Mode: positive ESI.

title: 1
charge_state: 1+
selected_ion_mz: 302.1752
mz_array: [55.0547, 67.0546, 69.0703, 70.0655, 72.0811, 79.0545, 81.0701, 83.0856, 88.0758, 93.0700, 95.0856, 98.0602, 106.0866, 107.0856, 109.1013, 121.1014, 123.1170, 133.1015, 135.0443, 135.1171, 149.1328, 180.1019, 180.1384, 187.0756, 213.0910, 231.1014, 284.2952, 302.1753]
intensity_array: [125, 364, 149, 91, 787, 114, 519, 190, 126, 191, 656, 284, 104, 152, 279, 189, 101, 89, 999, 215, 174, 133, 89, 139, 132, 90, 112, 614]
annotation: ["C4H7+", "C5H7+", "C5H9+", "C4H8N+", "C4H10N+", "C6H7+", "C6H9+", "C6H11+", "C4H10NO+", "C7H9+", "C7H11+", "C5H8NO+", "C4H12NO2+", "C8H11+", "C8H13+", "C9H13+", "C9H15+", "C10H13+", "C8H7O2+", "C10H15+", "C11H17+", "C10H14NO2+", "C11H18NO+", "C12H11O2+", "C14H13O2+ (C4H11NO lost)", "C14H15O3+ (C4H9N lost)", null, "precursor"]
Assignment: Tentatively Piperamide-C7:1, O=C(CCCCC=Cc1ccc2c(c1)OCO2)N1CCCC1 (C18H23NO3, [M+H]+). Likely class: Benzodioxoles. tR 4.8 min.
Candidates for C18H23NO3 [M+H]+, with the chance of each: Piperamide-C7:1, O=C(CCCCC=Cc1ccc2c(c1)OCO2)N1CCCC1 0.69 | not listed 0.31

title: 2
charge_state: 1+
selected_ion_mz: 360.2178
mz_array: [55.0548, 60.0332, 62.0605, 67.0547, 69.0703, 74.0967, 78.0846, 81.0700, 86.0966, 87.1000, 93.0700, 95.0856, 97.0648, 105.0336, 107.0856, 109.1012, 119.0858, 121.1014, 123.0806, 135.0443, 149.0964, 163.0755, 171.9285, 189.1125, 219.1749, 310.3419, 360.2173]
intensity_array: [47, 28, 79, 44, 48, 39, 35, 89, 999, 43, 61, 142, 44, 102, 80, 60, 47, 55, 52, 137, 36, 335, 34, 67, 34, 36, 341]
annotation: ["C4H7+", null, "C2H8NO+", "C5H7+", "C5H9+", null, null, "C6H9+", "C5H12N+", null, "C7H9+", "C7H11+", "C6H9O+", "C7H5O+", "C8H11+", "C8H13+", "C9H11+", "C9H13+", "C8H11O+", "C8H7O2+", null, "C10H11O2+", null, "C9H17O4+", null, null, "precursor"]
Assignment: Tentative composition C21H30NO4+. tR 4.6 min.

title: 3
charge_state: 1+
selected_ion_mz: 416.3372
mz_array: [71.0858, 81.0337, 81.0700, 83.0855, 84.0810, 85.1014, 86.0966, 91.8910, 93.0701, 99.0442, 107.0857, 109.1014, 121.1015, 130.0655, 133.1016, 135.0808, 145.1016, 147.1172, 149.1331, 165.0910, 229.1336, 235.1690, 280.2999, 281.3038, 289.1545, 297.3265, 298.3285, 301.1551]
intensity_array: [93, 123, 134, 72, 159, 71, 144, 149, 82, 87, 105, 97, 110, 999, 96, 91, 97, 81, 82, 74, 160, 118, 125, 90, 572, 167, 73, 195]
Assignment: By mass alone: 149.1331 C11H17+, 147.1172 C11H15+, 145.1016 C11H13+, 135.0808 C9H11O+, 133.1016 C10H13+, 130.0655 C9H8N+, 121.1015 C9H13+, 109.1014 C8H13+, 107.0857 C8H11+, 99.0442 C5H7O2+, 93.0701 C7H9+, 86.0966 C5H12N+, 85.1014 C6H13+, 84.0810 C5H10N+, 83.0855 C6H11+, 81.0700 C6H9+, 81.0337 C5H5O+, 71.0858 C5H11+. Often a marker: 130.0655 (indole methylene), 84.0810 (lysine or pipecolate immonium); isomers are possible. tR 4.5 min.

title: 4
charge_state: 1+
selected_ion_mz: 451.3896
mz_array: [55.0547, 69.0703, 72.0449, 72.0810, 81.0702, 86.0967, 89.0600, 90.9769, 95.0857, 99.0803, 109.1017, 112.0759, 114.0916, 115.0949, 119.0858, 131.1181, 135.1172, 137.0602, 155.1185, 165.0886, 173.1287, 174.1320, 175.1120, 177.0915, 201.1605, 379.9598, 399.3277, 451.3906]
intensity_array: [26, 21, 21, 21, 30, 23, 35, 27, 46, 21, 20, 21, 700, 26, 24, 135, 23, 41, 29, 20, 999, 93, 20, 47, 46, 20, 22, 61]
annotation: [null, null, null, null, null, null, null, null, "C7H11+", null, null, null, "C6H12NO+", null, null, "C6H15N2O+", null, "C8H9O2+", null, null, "C8H17N2O2+", null, null, "C11H13O2+", "C10H21N2O2+", null, null, "precursor"]
Assignment: Tentative composition C27H51N2O3+. tR 5.2 min.

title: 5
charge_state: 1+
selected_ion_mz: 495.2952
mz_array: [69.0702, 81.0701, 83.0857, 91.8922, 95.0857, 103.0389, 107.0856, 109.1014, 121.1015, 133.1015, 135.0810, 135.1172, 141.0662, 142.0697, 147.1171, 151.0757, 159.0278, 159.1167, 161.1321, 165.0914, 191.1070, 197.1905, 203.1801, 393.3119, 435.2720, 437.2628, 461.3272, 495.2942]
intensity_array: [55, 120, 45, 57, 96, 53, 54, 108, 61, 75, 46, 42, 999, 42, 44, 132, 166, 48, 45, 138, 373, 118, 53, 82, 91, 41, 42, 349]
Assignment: By mass alone: 141.0662 C6H9N2O2+, 133.1015 C10H13+, 121.1015 C9H13+, 109.1014 C8H13+, 107.0856 C8H11+, 103.0389 C4H7O3+, 95.0857 C7H11+, 81.0701 C6H9+, 69.0702 C5H9+. tR 4.9 min.

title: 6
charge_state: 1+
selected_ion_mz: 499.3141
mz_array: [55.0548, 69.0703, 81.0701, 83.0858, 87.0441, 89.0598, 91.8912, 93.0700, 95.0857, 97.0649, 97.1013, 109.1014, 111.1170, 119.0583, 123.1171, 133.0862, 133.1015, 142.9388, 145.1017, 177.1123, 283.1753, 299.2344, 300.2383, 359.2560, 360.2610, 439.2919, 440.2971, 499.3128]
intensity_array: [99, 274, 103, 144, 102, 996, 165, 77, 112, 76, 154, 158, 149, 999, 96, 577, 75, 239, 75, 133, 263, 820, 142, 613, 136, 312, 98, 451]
annotation: ["C4H7+", "C5H9+", "C6H9+", "C6H11+", "C4H7O2+", null, null, "C7H9+", "C7H11+", "C6H9O+", "C7H13+", "C8H13+", "C8H15+", "C5H8N2Na+", "C9H15+", null, "C10H13+", null, "C11H13+", null, null, null, null, null, null, null, null, "precursor"]
Assignment: Tentative composition C27H44N2NaO5+. This ion alone may not settle the call. tR 4.6 min.

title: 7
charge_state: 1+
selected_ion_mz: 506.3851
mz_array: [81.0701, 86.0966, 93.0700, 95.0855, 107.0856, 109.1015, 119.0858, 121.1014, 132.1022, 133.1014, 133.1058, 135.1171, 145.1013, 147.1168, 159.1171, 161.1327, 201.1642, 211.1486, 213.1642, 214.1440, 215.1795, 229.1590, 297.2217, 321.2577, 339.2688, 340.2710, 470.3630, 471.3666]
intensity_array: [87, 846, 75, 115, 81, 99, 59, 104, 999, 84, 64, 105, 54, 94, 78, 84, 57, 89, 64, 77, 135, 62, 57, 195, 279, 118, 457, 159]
annotation: ["C6H9+", "C5H12N+", "C7H9+", "C7H11+", "C8H11+", "C8H13+", "C9H11+", "C9H13+", "C6H14NO2+", "C10H13+", null, "C10H15+", "C11H13+", "C11H15+", "C12H15+", "C12H17+", "C15H21+", "C16H19+", "C16H21+", "C11H20NO3+", "C16H23+", "C16H21O+", null, null, null, null, "C30H48NO3+ (2 H2O lost)", null]
Assignment: [M+H]+ of C30H51NO5; probably leucinodeoxycholic acid, CC(C)CC(NC(=O)CCC(C)C1CCC2C3CCC4CC(O)CCC4(C)C3CC(O)C12C)C(=O)O or a near isomer. Likely class: Steroids and steroid derivatives. tR 5.1 min.
Candidates for C30H51NO5 [M+H]+, with the chance of each: leucinodeoxycholic acid, CC(C)CC(NC(=O)CCC(C)C1CCC2C3CCC4CC(O)CCC4(C)C3CC(O)C12C)C(=O)O 0.73 | Ile-DCA, CCC(C)C(NC(=O)CCC(C)C1CCC2C3CCC4CC(O)CCC4(C)C3CC(O)C12C)C(=O)O 0.03 | not listed 0.24

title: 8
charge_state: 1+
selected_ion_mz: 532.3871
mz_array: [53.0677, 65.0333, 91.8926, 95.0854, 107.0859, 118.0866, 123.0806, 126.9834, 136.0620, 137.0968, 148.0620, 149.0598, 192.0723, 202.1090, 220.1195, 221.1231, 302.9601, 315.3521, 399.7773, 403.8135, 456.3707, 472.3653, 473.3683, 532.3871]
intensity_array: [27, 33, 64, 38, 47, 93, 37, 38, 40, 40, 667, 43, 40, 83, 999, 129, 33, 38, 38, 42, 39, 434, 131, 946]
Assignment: Precursor loses C2H4O2 to 472.3653. By mass alone: 148.0620 C6H6N5+, 118.0866 C5H12NO2+. tR 4.8 min.

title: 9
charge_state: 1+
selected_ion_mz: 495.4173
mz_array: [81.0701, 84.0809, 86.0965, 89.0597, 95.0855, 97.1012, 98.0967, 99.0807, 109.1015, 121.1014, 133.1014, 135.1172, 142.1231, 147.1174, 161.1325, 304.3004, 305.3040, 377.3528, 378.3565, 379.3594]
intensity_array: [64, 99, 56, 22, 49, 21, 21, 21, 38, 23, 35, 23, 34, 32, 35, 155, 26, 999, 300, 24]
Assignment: Tentative formulas, best first: C29H55N2O4+, score 0.12. By mass alone: 86.0965 C5H12N+, 84.0809 C5H10N+, 81.0701 C6H9+. tR 4.6 min.

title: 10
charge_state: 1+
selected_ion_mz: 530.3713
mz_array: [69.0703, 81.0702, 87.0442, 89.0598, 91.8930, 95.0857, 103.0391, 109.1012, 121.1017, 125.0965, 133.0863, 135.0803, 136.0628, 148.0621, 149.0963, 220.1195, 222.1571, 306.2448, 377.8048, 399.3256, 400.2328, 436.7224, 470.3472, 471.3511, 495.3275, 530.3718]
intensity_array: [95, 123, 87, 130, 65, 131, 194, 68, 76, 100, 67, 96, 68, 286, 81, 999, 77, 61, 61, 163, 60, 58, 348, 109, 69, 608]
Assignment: By mass alone: 149.0963 C10H13O+, 148.0621 C6H6N5+, 133.0863 C6H13O3+, 125.0965 C8H13O+, 121.1017 C9H13+, 109.1012 C8H13+, 103.0391 C4H7O3+, 95.0857 C7H11+, 89.0598 C4H9O2+, 87.0442 C4H7O2+, 81.0702 C6H9+, 69.0703 C5H9+. tR 4.6 min.

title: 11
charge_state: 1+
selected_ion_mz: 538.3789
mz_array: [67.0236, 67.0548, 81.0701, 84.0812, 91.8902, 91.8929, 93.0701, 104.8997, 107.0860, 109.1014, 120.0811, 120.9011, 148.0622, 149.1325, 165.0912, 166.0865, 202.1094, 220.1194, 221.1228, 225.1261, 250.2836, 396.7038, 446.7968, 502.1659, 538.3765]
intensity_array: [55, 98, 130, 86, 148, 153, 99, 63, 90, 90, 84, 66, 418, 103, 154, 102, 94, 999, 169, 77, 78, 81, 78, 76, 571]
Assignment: By mass alone: 149.1325 C11H17+, 148.0622 C6H6N5+, 120.0811 C8H10N+, 109.1014 C8H13+, 107.0860 C8H11+, 93.0701 C7H9+, 84.0812 C5H10N+, 81.0701 C6H9+, 67.0548 C5H7+. tR 4.9 min.

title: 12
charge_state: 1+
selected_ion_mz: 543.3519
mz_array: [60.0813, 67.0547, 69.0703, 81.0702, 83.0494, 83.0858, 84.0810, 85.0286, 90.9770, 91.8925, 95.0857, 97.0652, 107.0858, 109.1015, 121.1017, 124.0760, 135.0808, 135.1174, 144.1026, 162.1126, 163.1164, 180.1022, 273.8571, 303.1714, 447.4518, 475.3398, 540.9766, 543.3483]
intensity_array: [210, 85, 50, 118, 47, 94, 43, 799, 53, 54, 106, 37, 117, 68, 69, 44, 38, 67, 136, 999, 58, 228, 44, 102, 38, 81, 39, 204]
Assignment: By mass alone: 162.1126 C7H16NO3+, 144.1026 C7H14NO2+, 135.1174 C10H15+, 121.1017 C9H13+, 109.1015 C8H13+, 107.0858 C8H11+, 95.0857 C7H11+, 85.0286 C4H5O2+, 83.0858 C6H11+, 81.0702 C6H9+, 67.0547 C5H7+, 60.0813 C3H10N+. Often a marker: 85.0286 (the acylcarnitine marker); isomers are possible. tR 4.4 min.

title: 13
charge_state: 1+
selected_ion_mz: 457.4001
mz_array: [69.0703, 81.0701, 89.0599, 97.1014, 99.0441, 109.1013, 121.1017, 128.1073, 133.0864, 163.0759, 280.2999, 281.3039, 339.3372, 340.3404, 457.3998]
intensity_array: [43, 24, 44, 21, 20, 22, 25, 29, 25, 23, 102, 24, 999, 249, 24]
annotation: ["C5H9+", null, null, null, null, null, null, null, null, null, "C19H38N+", null, "C21H43N2O+", null, "precursor"]
Assignment: Tentative composition C26H53N2O4+. tR 4.6 min.

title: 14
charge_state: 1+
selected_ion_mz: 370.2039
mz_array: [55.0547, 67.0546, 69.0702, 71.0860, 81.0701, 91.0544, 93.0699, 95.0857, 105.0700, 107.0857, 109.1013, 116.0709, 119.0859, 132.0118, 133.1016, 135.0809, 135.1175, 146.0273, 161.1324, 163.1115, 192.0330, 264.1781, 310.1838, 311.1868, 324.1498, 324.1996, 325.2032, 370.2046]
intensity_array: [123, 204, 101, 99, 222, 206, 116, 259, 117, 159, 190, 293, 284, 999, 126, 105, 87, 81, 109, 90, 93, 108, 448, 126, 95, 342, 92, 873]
annotation: ["C4H7+", "C5H7+", "C5H9+", "C5H11+", "C6H9+", "C7H7+", "C7H9+", "C7H11+", "C8H9+", "C8H11+", "C8H13+", "C5H10NO2+", "C9H11+", "C4H6NO2S+", "C10H13+", "C9H11O+", "C10H15+", "C5H8NO2S+", "C12H17+", "C11H15O+", "C6H10NO4S+", "C16H26NS+", "C17H28NO2S+ (C2H4O2 lost)", null, null, "C18H30NO2S+ (CH2O2 lost)", null, "precursor"]
Assignment: Ion C19H32NO4S+, likely [M+H]+ of C19H31NO4S; structure open. Likely class: Carboxylic acids and derivatives. tR 4.3 min.

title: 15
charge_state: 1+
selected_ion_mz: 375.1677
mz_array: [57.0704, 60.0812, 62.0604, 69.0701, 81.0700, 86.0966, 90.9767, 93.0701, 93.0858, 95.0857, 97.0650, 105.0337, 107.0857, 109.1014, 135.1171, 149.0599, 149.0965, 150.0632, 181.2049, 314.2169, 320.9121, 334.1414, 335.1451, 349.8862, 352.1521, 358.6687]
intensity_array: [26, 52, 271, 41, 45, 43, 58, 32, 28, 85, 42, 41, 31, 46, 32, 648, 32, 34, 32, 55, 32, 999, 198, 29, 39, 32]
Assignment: By mass alone: 95.0857 C7H11+, 62.0604 C2H8NO+, 60.0812 C3H10N+. tR 5.0 min.

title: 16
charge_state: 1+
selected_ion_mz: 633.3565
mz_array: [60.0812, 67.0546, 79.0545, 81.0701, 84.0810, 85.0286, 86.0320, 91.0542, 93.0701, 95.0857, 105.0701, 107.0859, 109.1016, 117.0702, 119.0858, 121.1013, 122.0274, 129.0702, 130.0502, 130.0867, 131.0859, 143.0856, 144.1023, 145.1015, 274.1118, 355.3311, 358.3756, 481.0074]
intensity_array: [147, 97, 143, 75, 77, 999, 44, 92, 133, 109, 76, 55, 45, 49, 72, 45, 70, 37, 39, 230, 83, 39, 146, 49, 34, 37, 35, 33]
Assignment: Tentative formulas, best first: C34H53N2O7S+, score 0.20. By mass alone: 144.1023 C7H14NO2+, 131.0859 C10H11+, 130.0867 C6H12NO2+, 119.0858 C9H11+, 107.0859 C8H11+, 105.0701 C8H9+, 95.0857 C7H11+, 93.0701 C7H9+, 91.0542 C7H7+, 85.0286 C4H5O2+, 84.0810 C5H10N+, 81.0701 C6H9+, 79.0545 C6H7+, 67.0546 C5H7+, 60.0812 C3H10N+. Often a marker: 85.0286 (the acylcarnitine marker); isomers are possible. tR 4.8 min.

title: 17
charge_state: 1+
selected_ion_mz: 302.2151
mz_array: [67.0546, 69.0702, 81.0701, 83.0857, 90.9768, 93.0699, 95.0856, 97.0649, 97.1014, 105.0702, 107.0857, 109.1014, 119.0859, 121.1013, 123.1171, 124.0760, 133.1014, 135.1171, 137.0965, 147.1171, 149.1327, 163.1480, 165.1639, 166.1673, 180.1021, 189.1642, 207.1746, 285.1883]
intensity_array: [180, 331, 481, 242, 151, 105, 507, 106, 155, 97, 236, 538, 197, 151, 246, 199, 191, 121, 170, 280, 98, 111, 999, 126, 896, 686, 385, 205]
annotation: ["C5H7+", "C5H9+", "C6H9+", "C6H11+", null, "C7H9+", "C7H11+", "C6H9O+", "C7H13+", "C8H9+", "C8H11+", "C8H13+", "C9H11+", "C9H13+", "C9H15+", "C7H10NO+", "C10H13+", "C10H15+", "C9H13O+", "C11H15+", "C11H17+", "C12H19+", "C12H21+", null, null, "C14H21+", "C14H23O+ (C2H9NOS lost)", "C16H29O2S+ (NH3 lost)"]
Assignment: Tentative composition C16H32NO2S+. This scan alone may not settle the call. tR 4.5 min.

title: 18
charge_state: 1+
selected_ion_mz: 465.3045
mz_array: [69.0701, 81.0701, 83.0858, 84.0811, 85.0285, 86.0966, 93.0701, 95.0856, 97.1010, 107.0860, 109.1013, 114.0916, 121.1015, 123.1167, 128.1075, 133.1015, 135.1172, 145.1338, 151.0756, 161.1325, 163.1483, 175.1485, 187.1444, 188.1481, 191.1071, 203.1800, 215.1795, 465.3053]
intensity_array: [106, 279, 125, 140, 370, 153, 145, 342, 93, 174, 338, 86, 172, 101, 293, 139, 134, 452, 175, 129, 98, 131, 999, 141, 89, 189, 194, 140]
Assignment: By mass alone: 163.1483 C12H19+, 161.1325 C12H17+, 145.1338 C7H17N2O+, 135.1172 C10H15+, 133.1015 C10H13+, 128.1075 C7H14NO+, 123.1167 C9H15+, 121.1015 C9H13+, 114.0916 C6H12NO+, 109.1013 C8H13+, 107.0860 C8H11+, 97.1010 C7H13+, 95.0856 C7H11+, 93.0701 C7H9+, 86.0966 C5H12N+, 85.0285 C4H5O2+, 84.0811 C5H10N+, 83.0858 C6H11+, 81.0701 C6H9+, 69.0701 C5H9+. Often a marker: 86.0966 (leucine or isoleucine immonium); isomers are possible. tR 5.1 min.

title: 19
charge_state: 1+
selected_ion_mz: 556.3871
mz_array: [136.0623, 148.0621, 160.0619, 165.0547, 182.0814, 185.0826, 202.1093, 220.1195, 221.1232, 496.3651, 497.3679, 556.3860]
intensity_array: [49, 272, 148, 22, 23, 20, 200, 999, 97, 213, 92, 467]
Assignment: Precursor loses C2H4O2 to 496.3651. By mass alone: 160.0619 C7H6N5+, 148.0621 C6H6N5+. tR 4.7 min.

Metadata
Source: Homo sapiens
Instrument: Q Exactive
Study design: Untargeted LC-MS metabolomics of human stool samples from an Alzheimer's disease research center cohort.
Material: stool
Data set: U19 Stanford ADRC Samples
Repository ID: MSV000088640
